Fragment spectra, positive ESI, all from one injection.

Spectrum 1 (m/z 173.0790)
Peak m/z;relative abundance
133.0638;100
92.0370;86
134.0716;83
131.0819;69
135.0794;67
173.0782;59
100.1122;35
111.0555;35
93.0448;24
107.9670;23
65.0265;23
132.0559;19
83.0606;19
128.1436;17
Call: Tentative composition C6H14NaO4+. This ion alone may not settle the call. Much of the strong signal is not assigned to this ion. Observed at 493 s.

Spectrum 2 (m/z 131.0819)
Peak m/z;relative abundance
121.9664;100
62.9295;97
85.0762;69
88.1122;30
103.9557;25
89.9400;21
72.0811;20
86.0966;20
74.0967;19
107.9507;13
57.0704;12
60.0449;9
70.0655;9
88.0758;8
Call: Likely formula C5H10N2O2 ([M+H]+, ion C5H11N2O2+). Much of the strong signal is not assigned to this ion. Observed at 493 s.

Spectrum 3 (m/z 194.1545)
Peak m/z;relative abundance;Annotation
194.1545;100;C12H20NO+ precursor
135.1172;72;C10H15+
135.0444;58;
60.0449;24;C2H6NO+
93.0700;23;C7H9+
58.0656;23;C3H8N+
152.1436;15;C10H18N+
107.0857;12;C8H11+
136.1205;7;
89.0598;7;
109.1013;6;C8H13+
136.0478;5;
152.1185;3;
Call: Likely formula C12H19NO ([M+H]+, ion C12H20NO+). Confidence 0.85. Observed at 493 s.
Candidates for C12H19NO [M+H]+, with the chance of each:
- N-(1-adamantyl)acetamide, CC(=O)NC12CC3CC(CC(C3)C1)C2 0.06
- N-(4,7,7-trimethyl-3-bicyclo[4.1.0]hept-4-enyl)acetamide, CC(=O)NC1CC2C(C=C1C)C2(C)C 0.04
- not listed 0.90

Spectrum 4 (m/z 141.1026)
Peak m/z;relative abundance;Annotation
99.0918;100;C5H11N2+
82.0653;35;C5H8N+
100.1122;30;
141.1026;28;C7H13N2O+ precursor
83.0857;17;C6H11+
69.0451;16;C3H5N2+
58.0656;15;C3H8N+
59.0609;14;C2H7N2+
60.0449;13;C2H6NO+
95.0605;11;C5H7N2+
100.0506;10;
98.0966;10;C6H12N+
100.0758;9;C5H10NO+
74.0967;8;C4H12N+
Call: Likely formula C7H12N2O ([M+H]+, ion C7H13N2O+). Confidence 0.85. Observed at 494 s.

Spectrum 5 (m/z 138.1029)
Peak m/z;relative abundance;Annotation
138.1030;100;C7H12N3+ precursor
98.0714;28;C4H8N3+
121.0399;28;
74.0967;27;
98.0602;18;
97.0762;13;C5H9N2+
122.0715;12;C6H8N3+
55.0548;11;C4H7+
56.0500;11;C3H6N+
98.0966;10;C6H12N+
111.0554;7;
81.0449;5;C4H5N2+
96.0557;5;C4H6N3+
121.0763;5;C7H9N2+
Call: The ion is C7H12N3+. This scan alone may not settle the call. Confidence 0.94. Observed at 494 s.

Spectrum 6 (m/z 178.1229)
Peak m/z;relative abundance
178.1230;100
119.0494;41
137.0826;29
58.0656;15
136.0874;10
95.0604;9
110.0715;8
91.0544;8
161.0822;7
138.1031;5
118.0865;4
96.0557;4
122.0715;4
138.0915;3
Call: The ion is C11H16NO+. Observed at 495 s.

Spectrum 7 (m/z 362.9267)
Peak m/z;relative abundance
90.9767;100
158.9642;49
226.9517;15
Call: Reads as salt cluster ion (C5H5O10Na6+). Confidence 0.94. Observed at 495 s.

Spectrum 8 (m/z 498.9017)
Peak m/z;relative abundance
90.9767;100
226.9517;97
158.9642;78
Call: Reads as salt cluster ion (C7H3O10F6Na6+). Confidence 0.96. Observed at 496 s.

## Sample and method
Organism: Homo sapiens
Acquired on: Q Exactive
Material: serum
Study: U19 T1000 Serum Untargeted Metabolomics
Tags: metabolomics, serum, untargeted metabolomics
